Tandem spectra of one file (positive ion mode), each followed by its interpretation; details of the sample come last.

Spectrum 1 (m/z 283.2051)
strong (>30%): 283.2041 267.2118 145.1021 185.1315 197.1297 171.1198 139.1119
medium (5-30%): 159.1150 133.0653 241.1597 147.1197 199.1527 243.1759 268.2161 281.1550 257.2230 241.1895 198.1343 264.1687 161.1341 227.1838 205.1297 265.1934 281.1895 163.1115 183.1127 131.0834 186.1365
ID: Best ion formula, uncertain: C20H27O+. Some main peaks are unassigned, so the spectrum may be mixed. Elutes at 4.0 min.

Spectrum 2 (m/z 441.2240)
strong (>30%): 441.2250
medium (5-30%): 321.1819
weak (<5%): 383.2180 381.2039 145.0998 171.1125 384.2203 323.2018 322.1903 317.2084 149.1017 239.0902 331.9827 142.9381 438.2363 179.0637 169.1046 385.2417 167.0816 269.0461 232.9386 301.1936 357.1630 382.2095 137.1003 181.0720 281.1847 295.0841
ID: Best ion formula, uncertain: C24H34NaO6+. Elutes at 3.9 min.
Fragment ions: 441.2250 precursor | 381.2039 C22H30NaO4+ (loss of C2H4O2) | 357.1630 C19H26NaO5+ (loss of C5H8O) | 281.1847 C18H26NaO+ (loss of C6H8O5) | 181.0720 C6H13O6+

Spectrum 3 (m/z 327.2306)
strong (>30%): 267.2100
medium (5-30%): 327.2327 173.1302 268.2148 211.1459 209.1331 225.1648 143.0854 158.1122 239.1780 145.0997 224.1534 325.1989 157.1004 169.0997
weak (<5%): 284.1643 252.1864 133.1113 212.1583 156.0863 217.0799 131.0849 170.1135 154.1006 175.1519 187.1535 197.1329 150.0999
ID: Best ion formula, uncertain: C22H31O2+. Elutes at 4.2 min.
Fragment ions: 327.2327 precursor | 267.2100 C20H27+ (loss of C2H4O2) | 239.1780 C18H23+ (loss of C4H8O2) | 225.1648 C17H21+ (loss of C5H10O2) | 211.1459 C16H19+ (loss of C6H12O2) | 209.1331 C16H17+ (loss of C6H14O2) | 169.0997 C13H13+ (loss of C9H18O2) | 157.1004 C12H13+ (loss of C10H18O2) | 145.0997 C11H13+ (loss of C11H18O2) | 143.0854 C11H11+ (loss of C11H20O2) | 131.0849 C10H11+ (loss of C12H20O2)

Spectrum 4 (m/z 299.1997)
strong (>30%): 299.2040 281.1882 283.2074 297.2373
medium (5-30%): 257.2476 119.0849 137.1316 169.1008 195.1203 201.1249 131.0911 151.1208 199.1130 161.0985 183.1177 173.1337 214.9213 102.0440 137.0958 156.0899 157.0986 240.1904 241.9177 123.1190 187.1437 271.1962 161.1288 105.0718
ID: Best ion formula, uncertain: C20H27O2+. Some main peaks are unassigned, so the spectrum may be mixed. Elutes at 4.1 min.

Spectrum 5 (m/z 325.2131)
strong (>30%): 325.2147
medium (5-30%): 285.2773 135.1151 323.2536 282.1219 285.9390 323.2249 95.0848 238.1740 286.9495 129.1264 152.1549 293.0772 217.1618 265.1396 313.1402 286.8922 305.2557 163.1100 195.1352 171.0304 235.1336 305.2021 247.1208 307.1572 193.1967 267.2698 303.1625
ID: Best ion formula, uncertain: C20H30NaO2+. Another ion of the same compound would help confirm this. Elutes at 5.4 min.

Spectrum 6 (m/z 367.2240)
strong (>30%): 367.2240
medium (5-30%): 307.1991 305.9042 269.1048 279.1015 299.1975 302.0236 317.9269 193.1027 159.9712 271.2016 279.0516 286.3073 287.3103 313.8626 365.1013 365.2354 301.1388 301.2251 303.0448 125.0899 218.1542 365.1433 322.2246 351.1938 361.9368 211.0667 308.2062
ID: Best ion formula, uncertain: C22H32NaO3+. Another ion of the same compound would help confirm this. Elutes at 6.5 min.

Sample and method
Organism: Cyanobacteria
MS platform: maXis
Preparation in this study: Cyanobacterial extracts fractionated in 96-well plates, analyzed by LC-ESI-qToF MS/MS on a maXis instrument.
Method: LC-ESI-qToF MS/MS, maXis
Study: Cyanobacteria
MassIVE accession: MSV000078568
